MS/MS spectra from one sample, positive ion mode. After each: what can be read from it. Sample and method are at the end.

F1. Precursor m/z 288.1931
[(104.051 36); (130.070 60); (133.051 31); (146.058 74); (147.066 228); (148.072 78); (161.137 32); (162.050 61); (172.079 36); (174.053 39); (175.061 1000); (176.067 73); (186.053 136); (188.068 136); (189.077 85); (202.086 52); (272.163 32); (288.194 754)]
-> Ion formula probably C18H26NO2+. Some main peaks are unassigned, so the spectrum may be mixed. Elutes at 568 s.

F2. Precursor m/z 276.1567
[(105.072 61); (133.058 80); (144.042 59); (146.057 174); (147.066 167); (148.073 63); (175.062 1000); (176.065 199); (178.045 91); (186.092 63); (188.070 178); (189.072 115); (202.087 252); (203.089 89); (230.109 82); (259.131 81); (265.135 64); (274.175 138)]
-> Ion formula probably C16H22NO3+. Elutes at 568 s.

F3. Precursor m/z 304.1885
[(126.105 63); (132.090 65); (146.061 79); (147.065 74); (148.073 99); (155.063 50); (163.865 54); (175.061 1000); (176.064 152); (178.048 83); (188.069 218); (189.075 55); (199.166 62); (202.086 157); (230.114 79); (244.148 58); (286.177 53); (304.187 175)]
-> Ion formula probably C18H26NO3+. Elutes at 569 s.

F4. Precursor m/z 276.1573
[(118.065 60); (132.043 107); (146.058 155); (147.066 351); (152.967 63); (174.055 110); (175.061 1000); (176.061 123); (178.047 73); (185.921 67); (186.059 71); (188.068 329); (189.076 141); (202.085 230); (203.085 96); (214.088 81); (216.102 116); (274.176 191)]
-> Ion formula probably C16H22NO3+. Some main peaks are unassigned, so the spectrum may be mixed. Elutes at 570 s.

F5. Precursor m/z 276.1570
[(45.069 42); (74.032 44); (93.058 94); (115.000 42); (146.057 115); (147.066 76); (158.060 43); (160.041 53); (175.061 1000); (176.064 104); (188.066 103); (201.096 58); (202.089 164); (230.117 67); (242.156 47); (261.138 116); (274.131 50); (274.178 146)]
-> Ion formula probably C16H22NO3+. Elutes at 571 s.

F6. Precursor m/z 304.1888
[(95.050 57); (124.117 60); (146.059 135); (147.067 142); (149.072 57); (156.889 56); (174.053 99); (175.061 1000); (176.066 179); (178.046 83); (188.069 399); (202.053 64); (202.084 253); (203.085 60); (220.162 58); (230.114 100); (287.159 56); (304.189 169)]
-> Ion formula probably C18H26NO3+. Elutes at 571 s.

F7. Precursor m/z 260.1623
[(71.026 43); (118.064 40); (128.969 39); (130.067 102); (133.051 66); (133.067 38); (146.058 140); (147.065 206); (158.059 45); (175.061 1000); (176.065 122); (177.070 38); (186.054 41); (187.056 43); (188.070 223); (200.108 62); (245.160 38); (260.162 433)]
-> Ion formula probably C16H22NO2+. Some main peaks are unassigned, so the spectrum may be mixed. Elutes at 572 s.

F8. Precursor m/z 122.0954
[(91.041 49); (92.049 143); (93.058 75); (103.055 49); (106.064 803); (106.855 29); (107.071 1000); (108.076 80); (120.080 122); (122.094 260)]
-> [M+H]+ of C8H11N; best candidate, uncertain: N,N-Dimethylaniline, CN(C)c1ccccc1. Elutes at 572 s.

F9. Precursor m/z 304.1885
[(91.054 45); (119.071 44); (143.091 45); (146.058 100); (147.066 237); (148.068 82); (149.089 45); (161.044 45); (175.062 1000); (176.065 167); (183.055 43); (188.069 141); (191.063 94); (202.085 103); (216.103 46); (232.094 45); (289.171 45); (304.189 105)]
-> Ion formula probably C18H26NO3+. (p = 0.81). Elutes at 573 s.
Peaks: 304.189 = precursor | 119.071 = C5H11O3+ | 91.054 = C7H7+

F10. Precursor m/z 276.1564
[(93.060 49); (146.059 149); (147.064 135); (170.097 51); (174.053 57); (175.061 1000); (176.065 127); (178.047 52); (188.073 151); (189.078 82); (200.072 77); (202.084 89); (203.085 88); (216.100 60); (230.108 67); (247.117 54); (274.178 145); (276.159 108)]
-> The ion is C16H22NO3+. This scan alone may not settle the call. Some main peaks are unassigned, so the spectrum may be mixed. Elutes at 574 s.

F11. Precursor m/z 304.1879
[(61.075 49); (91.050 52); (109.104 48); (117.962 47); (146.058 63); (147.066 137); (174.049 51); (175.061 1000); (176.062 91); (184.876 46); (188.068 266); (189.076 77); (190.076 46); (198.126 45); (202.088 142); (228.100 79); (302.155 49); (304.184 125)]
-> Ion formula probably C18H26NO3+. Elutes at 574 s.

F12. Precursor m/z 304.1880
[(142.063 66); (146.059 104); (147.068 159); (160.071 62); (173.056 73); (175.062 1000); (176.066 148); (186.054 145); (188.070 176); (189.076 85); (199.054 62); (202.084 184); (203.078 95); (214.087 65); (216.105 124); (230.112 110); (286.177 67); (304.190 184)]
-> Ion formula probably C18H26NO3+. (p = 0.80). Elutes at 576 s.
Peaks: 304.190 = precursor | 147.068 = C9H9NO+•

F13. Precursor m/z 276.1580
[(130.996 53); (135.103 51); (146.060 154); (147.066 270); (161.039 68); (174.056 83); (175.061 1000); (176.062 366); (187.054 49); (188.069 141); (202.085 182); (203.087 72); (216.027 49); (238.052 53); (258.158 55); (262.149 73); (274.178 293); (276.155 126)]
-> C16H22NO3+; most likely C16H21NO3 as [M+H]+. No structure assigned. Some main peaks are unassigned, so the spectrum may be mixed. Elutes at 577 s.

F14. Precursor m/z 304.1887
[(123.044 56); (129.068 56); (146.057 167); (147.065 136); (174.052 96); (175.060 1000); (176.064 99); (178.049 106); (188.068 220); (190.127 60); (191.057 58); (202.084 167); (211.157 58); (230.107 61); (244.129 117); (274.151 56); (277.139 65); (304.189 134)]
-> Ion formula probably C18H26NO3+. Some main peaks are unassigned, so the spectrum may be mixed. Elutes at 579 s.

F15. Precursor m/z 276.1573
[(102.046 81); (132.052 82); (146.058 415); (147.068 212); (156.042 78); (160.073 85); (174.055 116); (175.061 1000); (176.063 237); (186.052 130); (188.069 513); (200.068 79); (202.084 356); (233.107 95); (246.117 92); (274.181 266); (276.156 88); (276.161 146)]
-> Ion formula probably C16H22NO3+. Some main peaks are unassigned, so the spectrum may be mixed. Elutes at 580 s.

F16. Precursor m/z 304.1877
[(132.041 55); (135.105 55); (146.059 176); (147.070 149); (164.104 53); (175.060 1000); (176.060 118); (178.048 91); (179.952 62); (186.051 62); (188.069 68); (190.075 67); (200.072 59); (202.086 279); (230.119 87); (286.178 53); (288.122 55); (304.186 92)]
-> Ion formula probably C18H26NO3+. Some main peaks are unassigned, so the spectrum may be mixed. Elutes at 580 s.

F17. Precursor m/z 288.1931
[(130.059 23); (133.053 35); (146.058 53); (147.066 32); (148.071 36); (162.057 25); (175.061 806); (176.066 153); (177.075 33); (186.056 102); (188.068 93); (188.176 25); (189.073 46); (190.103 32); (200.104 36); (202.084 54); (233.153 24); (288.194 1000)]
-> The ion is C18H26NO2+. This scan alone may not settle the call. Elutes at 581 s.

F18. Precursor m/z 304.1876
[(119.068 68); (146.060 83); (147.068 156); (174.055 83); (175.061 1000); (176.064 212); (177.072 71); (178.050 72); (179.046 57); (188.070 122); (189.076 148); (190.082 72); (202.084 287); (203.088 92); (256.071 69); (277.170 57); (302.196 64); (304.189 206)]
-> Ion formula probably C18H26NO3+. This scan alone may not settle the call. Some main peaks are unassigned, so the spectrum may be mixed. Elutes at 581 s.

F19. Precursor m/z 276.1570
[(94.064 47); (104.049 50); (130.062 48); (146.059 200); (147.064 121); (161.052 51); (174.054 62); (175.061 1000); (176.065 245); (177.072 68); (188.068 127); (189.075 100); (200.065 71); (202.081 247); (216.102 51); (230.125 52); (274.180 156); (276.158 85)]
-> Ion formula probably C16H22NO3+. Some main peaks are unassigned, so the spectrum may be mixed. Elutes at 582 s.

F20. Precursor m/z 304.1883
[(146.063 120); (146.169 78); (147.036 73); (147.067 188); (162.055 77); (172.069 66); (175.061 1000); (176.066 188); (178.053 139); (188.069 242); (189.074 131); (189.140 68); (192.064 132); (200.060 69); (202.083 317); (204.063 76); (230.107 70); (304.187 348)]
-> Ion formula probably C18H26NO3+. Elutes at 583 s.

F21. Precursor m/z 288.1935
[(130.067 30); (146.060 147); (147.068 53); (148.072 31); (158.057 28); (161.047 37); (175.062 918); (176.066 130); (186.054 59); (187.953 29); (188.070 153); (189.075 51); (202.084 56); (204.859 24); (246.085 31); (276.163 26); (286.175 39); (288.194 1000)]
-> The ion is C18H26NO2+. Elutes at 584 s.

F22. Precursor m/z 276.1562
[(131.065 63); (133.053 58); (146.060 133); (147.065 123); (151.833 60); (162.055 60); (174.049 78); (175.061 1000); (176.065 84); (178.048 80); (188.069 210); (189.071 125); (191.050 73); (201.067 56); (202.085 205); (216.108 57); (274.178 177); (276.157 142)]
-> The ion is C16H22NO3+. This scan alone may not settle the call. Elutes at 584 s.

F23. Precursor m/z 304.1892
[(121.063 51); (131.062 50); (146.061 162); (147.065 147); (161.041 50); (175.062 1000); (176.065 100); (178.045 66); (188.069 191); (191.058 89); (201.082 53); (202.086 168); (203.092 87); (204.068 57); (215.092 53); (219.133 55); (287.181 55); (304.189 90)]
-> Ion formula probably C18H26NO3+. Elutes at 584 s.

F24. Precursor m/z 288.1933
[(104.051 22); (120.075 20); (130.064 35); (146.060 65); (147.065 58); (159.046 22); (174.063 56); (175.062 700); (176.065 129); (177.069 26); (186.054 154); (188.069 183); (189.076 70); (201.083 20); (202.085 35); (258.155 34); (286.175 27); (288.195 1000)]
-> The ion is C18H26NO2+. Likely class: Quinolines and derivatives. This scan alone may not settle the call. (p = 0.98). Elutes at 585 s.
Peaks: 288.195 = precursor | 146.060 = C9H8NO+ | 130.064 = C9H8N+

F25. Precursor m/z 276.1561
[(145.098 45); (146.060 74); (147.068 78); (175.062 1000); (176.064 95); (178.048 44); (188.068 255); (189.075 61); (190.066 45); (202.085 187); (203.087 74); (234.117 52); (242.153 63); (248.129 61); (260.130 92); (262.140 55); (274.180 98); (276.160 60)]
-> The ion is C16H22NO3+. This scan alone may not settle the call. Elutes at 586 s.

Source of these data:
Study organism: Bacteria
MS platform: maXis
Run details: material: bacterial culture; health: cystic fibrosis; medium: ISP2; method: maXis LC-MS/MS
Data set: CF sputum bacterial isolates
Keywords: Cystic Fibrosis isolates
MassIVE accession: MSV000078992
